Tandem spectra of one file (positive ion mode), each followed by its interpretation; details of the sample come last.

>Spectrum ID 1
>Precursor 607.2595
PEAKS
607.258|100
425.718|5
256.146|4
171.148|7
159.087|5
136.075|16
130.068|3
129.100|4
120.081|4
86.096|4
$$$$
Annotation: Small ions: 120.081 C8H10N+, 86.096 C5H12N+. Commonly read as 120.081 (phenylalanine immonium), 86.096 (leucine or isoleucine immonium), though other structures fit. No formula scored well. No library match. RT 3.5 min.

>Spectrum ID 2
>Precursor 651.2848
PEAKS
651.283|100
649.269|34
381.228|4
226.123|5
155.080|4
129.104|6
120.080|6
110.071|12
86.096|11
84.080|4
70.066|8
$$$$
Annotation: Small ions: 86.096 C5H12N+, 84.080 C5H10N+, 70.066 C4H8N+. Commonly read as 86.096 (leucine or isoleucine immonium), 70.066 (proline immonium), though other structures fit. Ranked ion formulas (unconfirmed): C40H40N2NaO5+, score 0.20. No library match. RT 3.6 min.

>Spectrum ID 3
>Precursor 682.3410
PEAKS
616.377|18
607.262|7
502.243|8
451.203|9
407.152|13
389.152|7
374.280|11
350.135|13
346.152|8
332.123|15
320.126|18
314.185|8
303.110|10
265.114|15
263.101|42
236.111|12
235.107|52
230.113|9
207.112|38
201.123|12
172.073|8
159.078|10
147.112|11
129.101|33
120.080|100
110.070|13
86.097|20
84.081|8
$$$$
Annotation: Small ions: 147.112 C6H15N2O2+, 120.080 C8H10N+, 86.097 C5H12N+, 84.081 C5H10N+. Commonly read as 120.080 (phenylalanine immonium), 86.097 (leucine or isoleucine immonium), though other structures fit. No formula scored well. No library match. RT 3.7 min.

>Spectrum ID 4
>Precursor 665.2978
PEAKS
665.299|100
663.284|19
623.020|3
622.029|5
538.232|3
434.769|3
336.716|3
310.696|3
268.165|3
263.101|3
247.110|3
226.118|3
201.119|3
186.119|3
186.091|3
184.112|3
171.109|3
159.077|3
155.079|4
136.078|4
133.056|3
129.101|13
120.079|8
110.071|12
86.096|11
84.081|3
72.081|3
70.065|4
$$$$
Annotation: Small ions: 86.096 C5H12N+, 84.081 C5H10N+, 72.081 C4H10N+, 70.065 C4H8N+. Commonly read as 86.096 (leucine or isoleucine immonium), 84.081 (lysine or pipecolate immonium), 70.065 (proline immonium), though other structures fit. No formula scored well. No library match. RT 3.8 min.

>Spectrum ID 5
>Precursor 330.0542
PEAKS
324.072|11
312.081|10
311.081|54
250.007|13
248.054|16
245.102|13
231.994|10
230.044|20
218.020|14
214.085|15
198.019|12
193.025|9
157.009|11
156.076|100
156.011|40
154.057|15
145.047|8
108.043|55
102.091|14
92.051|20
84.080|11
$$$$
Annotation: Small ions: 92.051 C6H6N+, 84.080 C5H10N+. No formula scored well. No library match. RT 3.9 min.

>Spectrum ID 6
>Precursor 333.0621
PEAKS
333.061|100 precursor
255.112|4
230.044|4
177.048|5 C9H9N2S+
156.076|16 C6H10N3O2+
156.008|5
154.062|5 C6H8N3O2+
123.117|4
108.043|3 C4H7NNaO+
92.048|5 C4H7NNa+
79.055|3 C6H7+
$$$$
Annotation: [M+Na]+ of C12H14N4O4S; probably Sulfadimethoxine, COc1cc(NS(=O)(=O)c2ccc(N)cc2)nc(OC)n1 or a near isomer. RT 3.9 min.
Possible structures for C12H14N4O4S [M+Na]+ (probability): Sulfadimethoxine, COc1cc(NS(=O)(=O)c2ccc(N)cc2)nc(OC)n1, p=0.34; sulphamoprine, COc1cc(OC)nc(NS(=O)(=O)c2ccc(N)cc2)n1, p=0.04; other, p=0.62

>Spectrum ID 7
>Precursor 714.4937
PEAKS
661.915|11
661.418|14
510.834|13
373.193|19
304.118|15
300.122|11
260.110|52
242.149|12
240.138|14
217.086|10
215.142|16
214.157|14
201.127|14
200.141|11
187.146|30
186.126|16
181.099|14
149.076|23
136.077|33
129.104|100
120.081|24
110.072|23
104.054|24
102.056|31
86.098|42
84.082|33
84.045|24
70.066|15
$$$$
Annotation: Small ions: 120.081 C8H10N+, 102.056 C4H8NO2+, 84.082 C5H10N+, 84.045 C4H6NO+, 70.066 C4H8N+. Commonly read as 120.081 (phenylalanine immonium), 84.082 (lysine or pipecolate immonium), 84.045 (glutamate or glutamine fragment), though other structures fit. No formula scored well. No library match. RT 3.9 min.

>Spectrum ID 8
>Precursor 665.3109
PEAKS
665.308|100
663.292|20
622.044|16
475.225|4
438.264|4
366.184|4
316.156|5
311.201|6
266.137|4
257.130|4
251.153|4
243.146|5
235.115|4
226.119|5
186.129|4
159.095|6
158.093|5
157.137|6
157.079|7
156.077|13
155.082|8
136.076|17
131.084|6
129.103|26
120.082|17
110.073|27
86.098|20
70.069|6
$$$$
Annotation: Small ions: 129.103 C6H13N2O+, 120.082 C8H10N+. Commonly read as 120.082 (phenylalanine immonium), though other structures fit. No formula scored well. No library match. RT 3.9 min.

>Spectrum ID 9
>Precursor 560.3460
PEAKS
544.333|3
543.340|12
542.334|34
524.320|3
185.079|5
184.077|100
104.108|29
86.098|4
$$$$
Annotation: Precursor loses H2O to 542.334. Small ions: 104.108 C5H14NO+. Commonly read as 104.108 (choline), though other structures fit. Ranked ion formulas (unconfirmed): C28H50NO10+, score 0.48. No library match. RT 5.4 min.

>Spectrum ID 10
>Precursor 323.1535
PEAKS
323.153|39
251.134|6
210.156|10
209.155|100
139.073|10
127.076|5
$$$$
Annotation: Ranked ion formulas (unconfirmed): C15H23N4O2S+, score 0.11. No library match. RT 5.5 min.

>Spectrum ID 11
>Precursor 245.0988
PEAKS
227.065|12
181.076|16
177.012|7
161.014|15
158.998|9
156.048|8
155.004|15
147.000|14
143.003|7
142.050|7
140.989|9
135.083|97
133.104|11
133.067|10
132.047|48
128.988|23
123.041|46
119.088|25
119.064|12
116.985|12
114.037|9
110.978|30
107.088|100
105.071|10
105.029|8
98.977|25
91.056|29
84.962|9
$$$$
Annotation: Small ions: 105.071 C8H9+. No formula scored well. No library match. RT 5.8 min.

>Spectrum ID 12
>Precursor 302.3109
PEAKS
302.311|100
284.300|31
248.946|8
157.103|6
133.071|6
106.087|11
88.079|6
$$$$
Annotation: Precursor loses H2O to 284.300. No formula scored well. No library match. RT 5.9 min.

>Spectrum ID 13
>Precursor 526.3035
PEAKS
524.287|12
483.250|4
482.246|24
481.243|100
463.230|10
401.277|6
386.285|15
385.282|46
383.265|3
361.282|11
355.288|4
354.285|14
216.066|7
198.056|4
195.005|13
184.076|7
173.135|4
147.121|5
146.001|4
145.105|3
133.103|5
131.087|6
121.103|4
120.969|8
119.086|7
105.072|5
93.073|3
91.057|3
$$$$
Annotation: Precursor loses C2H8NO4P to 385.282. Small ions: 119.086 C9H11+. No formula scored well. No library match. RT 6.2 min.

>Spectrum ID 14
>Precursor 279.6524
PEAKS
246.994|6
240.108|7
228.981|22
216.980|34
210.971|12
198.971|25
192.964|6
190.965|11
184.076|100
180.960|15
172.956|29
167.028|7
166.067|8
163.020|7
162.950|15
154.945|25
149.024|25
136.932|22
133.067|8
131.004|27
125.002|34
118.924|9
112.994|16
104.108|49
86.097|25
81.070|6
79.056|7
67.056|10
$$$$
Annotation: No formula scored well. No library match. RT 6.3 min.

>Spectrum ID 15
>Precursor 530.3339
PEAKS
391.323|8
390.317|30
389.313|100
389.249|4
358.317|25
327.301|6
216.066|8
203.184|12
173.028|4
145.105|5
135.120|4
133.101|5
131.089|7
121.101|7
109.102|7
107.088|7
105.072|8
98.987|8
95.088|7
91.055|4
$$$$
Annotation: Precursor loses C2H8NO4P to 389.313. Small ions: 121.101 C9H13+, 109.102 C8H13+. No formula scored well. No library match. RT 6.7 min.

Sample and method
Sample origin: Mus musculus
Mass spectrometer: impact
Preparation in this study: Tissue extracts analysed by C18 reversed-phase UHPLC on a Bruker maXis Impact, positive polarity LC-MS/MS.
Run details: material: cervix; method: C18 RP-UHPLC positive maXis Impact
